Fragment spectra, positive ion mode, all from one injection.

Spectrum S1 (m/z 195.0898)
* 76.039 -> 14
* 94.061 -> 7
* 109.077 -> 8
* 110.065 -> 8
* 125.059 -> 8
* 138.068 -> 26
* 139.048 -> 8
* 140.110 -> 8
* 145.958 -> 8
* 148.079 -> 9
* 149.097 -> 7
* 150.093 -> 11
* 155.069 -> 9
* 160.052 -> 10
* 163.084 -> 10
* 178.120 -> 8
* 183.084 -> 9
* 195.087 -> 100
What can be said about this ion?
Mass differences fit H2O + NH3 to 160.052. By mass alone: 149.097 C10H13O+, 109.077 C6H9N2+, 76.039 C2H6NO2+. Retention time: 2.5 min.

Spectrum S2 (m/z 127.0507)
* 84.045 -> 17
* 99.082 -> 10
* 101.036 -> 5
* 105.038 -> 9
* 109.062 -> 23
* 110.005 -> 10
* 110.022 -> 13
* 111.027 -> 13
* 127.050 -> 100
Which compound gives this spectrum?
The ion is C5H7N2O2+. May be an in-source fragment. Retention time: 2.5 min.

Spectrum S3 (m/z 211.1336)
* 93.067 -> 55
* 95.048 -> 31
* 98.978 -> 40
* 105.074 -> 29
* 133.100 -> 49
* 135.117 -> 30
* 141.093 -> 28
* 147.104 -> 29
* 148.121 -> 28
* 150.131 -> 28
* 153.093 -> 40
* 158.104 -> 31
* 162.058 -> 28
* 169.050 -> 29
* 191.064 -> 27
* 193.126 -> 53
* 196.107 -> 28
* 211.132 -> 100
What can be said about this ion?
The ion is C12H19O3+. Much of the strong signal is not assigned to this ion. Retention time: 2.4 min.

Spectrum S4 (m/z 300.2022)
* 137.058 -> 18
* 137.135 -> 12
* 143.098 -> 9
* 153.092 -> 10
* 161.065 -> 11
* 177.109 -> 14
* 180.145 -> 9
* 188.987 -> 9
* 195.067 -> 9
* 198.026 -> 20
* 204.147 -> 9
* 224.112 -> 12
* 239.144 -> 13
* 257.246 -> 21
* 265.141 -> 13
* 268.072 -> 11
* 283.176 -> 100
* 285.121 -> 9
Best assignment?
The ion is C12H30NO7+. This scan alone may not settle the call. Retention time: 2.4 min.

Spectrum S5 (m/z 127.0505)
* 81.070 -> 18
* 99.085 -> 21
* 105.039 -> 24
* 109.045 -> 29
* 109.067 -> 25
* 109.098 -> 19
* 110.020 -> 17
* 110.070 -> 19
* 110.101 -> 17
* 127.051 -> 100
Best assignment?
Best ion formula, uncertain: C5H7N2O2+. Much of the strong signal is not assigned to this ion. Retention time: 2.6 min.

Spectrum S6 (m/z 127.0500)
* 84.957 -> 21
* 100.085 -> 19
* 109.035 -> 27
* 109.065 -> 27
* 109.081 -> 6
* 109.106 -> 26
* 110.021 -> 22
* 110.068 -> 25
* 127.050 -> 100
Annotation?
The ion is C5H7N2O2+. May be an in-source fragment. Retention time: 2.5 min.

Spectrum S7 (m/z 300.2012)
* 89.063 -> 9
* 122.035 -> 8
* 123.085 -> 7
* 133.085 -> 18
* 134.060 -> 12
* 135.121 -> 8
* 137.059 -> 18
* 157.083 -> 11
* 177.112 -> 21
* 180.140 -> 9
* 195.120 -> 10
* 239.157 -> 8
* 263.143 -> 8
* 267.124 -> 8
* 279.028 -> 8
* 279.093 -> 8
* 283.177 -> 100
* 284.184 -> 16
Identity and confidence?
[M+NH4]+ of C12H26O7; best candidate, uncertain: Hexaethylene glycol, OCCOCCOCCOCCOCCOCCO. This scan alone may not settle the call. Confidence 0.70. Retention time: 2.5 min.
Fragment ions: 283.177: C12H27O7+ loss of NH3 | 137.059: C8H9O2+ | 133.085: C6H13O3+
Chance of each structure for C12H26O7 [M+NH4]+: Hexaethylene glycol, OCCOCCOCCOCCOCCOCCO 0.70 | not listed 0.30

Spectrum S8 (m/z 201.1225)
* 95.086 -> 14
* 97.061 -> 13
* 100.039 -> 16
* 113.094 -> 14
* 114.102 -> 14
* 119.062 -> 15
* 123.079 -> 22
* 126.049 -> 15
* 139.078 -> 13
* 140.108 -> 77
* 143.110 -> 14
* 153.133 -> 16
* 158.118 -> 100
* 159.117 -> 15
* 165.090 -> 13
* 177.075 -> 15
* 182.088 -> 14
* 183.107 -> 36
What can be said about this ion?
Best ion formula, uncertain: C9H17N2O3+. The call may need more than this one scan. Retention time: 2.5 min.

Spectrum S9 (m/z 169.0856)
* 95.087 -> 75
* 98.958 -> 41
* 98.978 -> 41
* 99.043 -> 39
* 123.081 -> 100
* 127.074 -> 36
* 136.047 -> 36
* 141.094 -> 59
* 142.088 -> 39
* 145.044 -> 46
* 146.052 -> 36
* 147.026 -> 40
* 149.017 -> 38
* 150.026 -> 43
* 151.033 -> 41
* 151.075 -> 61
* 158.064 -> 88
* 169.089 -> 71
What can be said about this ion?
Mass differences fit H2O to 151.075, CH2O2 to 123.081. By mass alone: 123.081 C8H11O+. Retention time: 2.5 min.

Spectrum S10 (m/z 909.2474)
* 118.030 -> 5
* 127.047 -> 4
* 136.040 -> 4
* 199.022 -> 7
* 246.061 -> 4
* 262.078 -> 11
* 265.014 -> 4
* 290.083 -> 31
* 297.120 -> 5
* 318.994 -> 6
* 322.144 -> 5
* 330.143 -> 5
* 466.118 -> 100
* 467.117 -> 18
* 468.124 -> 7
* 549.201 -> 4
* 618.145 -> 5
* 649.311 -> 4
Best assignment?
Likely formula C16H21N5O10 ([2M+Na]+, ion C32H42N10NaO20+). Another ion of the same compound would help confirm this. Confidence 0.88. Retention time: 2.5 min.
Fragment ions: 136.040: C7H6NO2+

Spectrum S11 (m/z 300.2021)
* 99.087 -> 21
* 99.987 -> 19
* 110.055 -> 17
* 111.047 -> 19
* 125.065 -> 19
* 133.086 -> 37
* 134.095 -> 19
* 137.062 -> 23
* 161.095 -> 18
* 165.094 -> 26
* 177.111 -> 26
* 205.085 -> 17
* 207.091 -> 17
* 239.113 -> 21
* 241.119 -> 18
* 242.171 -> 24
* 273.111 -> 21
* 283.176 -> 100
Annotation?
The ion is C12H30NO7+. This scan alone may not settle the call. Much of the strong signal is not assigned to this ion. Retention time: 2.5 min.

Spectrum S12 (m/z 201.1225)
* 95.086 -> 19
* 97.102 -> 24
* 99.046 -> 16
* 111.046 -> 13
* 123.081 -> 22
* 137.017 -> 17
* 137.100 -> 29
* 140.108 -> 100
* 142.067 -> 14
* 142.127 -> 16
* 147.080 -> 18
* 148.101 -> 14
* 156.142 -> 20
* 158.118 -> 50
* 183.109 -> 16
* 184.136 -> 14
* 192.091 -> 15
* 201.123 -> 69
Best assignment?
Best ion formula, uncertain: C9H17N2O3+. The call may need more than this one scan. Much of the strong signal is not assigned to this ion. Retention time: 2.4 min.

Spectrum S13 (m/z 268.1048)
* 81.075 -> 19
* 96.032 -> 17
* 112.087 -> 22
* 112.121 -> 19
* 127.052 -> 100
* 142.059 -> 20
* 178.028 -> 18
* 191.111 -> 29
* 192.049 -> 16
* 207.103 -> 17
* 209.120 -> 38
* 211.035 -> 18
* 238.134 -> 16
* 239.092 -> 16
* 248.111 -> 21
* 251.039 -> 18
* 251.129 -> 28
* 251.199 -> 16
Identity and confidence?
Best ion formula, uncertain: C10H14N5O4+. Much of the strong signal is not assigned to this ion. Retention time: 2.6 min.

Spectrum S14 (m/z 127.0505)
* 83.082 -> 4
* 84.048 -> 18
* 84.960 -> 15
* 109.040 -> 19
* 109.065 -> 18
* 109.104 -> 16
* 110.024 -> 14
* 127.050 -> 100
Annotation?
The ion is C5H7N2O2+. May be an in-source fragment. Retention time: 2.5 min.

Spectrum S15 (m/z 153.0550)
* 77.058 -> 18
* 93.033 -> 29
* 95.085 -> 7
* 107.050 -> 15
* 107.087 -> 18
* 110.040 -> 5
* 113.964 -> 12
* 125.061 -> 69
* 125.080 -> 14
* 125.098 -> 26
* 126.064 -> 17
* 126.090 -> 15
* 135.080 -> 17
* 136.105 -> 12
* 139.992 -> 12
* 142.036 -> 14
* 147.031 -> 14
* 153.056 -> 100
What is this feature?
Mass differences fit CO to 125.061, CH2O2 to 107.050, C2H4O2 to 93.033. By mass alone: 107.050 C7H7O+. Retention time: 2.4 min.

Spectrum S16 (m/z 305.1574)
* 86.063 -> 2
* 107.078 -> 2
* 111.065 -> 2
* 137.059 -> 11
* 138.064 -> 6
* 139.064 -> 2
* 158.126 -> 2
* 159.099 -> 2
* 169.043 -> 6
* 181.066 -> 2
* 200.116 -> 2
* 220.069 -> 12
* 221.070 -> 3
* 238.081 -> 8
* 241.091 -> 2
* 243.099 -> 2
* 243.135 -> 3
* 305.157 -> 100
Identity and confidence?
Best ion formula, uncertain: C12H26NaO7+. Another ion of the same compound would help confirm this. Retention time: 2.5 min.

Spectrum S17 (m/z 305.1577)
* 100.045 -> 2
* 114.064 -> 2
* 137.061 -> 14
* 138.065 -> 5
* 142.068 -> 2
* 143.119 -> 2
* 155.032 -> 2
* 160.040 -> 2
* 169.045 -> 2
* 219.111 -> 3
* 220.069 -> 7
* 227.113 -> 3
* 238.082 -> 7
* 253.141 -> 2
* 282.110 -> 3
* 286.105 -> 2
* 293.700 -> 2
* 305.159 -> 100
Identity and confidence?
By mass alone: 143.119 C7H15N2O+, 137.061 C8H9O2+. Retention time: 2.5 min.

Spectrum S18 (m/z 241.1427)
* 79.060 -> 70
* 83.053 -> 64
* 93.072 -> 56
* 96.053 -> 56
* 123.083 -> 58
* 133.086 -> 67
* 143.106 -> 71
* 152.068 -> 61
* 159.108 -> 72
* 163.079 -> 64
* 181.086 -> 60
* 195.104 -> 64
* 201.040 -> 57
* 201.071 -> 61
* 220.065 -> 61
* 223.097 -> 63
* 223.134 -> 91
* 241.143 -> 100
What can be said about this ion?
Best ion formula, uncertain: C13H21O4+. This scan alone may not settle the call. Much of the strong signal is not assigned to this ion. Retention time: 2.6 min.

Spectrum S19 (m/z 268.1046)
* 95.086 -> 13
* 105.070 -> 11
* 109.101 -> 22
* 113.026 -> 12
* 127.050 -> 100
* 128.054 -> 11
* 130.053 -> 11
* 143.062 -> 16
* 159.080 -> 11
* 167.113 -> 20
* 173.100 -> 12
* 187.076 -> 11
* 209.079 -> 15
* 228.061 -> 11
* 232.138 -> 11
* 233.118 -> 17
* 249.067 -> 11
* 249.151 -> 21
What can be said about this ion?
[M+H]+ of C10H13N5O4; best candidate, uncertain: Zidovudine, Cc1cn(C2CC(N=[N+]=[N-])C(CO)O2)c(=O)nc1O. Retention time: 2.5 min.

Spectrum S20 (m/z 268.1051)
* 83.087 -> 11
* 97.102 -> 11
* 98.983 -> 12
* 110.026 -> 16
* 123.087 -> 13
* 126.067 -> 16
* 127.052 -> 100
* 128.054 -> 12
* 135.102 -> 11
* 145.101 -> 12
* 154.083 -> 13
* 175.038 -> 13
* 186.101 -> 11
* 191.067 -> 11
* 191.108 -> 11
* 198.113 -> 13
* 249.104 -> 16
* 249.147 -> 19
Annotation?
Best ion formula, uncertain: C10H14N5O4+. This scan alone may not settle the call. Retention time: 2.5 min.

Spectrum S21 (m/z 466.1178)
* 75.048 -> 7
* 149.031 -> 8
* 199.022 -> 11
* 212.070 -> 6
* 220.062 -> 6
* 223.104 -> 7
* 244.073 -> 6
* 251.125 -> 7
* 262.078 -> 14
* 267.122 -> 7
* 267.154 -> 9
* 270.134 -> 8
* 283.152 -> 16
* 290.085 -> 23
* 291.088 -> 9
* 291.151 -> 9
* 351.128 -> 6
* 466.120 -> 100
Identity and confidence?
Likely formula C16H21N5O10 ([M+Na]+, ion C16H21N5NaO10+). Another ion of the same compound would help confirm this. Confidence 0.89. Retention time: 2.5 min.
Fragment ions: 466.120: C16H21N5NaO10+ precursor | 212.070: C13H10NO2+

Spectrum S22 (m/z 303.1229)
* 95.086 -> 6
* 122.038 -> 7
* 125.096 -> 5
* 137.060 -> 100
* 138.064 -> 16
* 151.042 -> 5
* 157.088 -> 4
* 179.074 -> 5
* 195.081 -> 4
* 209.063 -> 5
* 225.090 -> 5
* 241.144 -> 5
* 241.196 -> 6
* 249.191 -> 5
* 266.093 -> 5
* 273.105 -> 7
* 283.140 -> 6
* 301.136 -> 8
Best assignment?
Likely formula C17H18O5 ([M+H]+, ion C17H19O5+). Confidence 0.81. Retention time: 2.6 min.
Fragment ions: 225.090: C15H13O2+ loss of C2H6O3 | 195.081: C14H11O+ | 137.060: C8H9O2+ | 125.096: C8H13O+ | 95.086: C7H11+

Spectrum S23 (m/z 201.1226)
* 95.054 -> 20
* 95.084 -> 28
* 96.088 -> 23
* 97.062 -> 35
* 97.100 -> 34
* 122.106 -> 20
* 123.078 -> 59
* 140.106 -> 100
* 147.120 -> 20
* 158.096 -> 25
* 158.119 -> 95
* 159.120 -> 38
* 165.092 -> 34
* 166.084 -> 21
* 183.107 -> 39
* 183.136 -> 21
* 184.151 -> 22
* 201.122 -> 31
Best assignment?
Best ion formula, uncertain: C9H17N2O3+. The call may need more than this one scan. Much of the strong signal is not assigned to this ion. Retention time: 2.5 min.

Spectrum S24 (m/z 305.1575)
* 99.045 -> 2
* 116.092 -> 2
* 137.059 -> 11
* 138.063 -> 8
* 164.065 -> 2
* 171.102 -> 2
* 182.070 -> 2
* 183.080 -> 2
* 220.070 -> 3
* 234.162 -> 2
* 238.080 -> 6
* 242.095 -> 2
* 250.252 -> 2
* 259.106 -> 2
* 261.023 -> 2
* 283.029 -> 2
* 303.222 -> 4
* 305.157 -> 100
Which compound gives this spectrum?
Best ion formula, uncertain: C12H26NaO7+. Another ion of the same compound would help confirm this. Retention time: 2.5 min.

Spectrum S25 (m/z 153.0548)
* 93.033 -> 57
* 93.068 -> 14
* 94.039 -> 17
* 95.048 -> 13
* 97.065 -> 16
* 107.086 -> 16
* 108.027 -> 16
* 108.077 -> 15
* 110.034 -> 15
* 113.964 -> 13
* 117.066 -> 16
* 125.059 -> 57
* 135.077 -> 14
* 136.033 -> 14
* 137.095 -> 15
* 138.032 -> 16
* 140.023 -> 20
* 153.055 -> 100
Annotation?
Likely formula C8H8O3 ([M+H]+, ion C8H9O3+). Retention time: 2.5 min.

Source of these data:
Listed for the study as a whole: Homo sapiens, environmental samples
Acquired on: maXis
Preparation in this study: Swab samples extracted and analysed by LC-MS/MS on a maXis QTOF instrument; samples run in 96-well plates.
Material: house floor surface
Data set: Amazon skin and environmental samples
Repository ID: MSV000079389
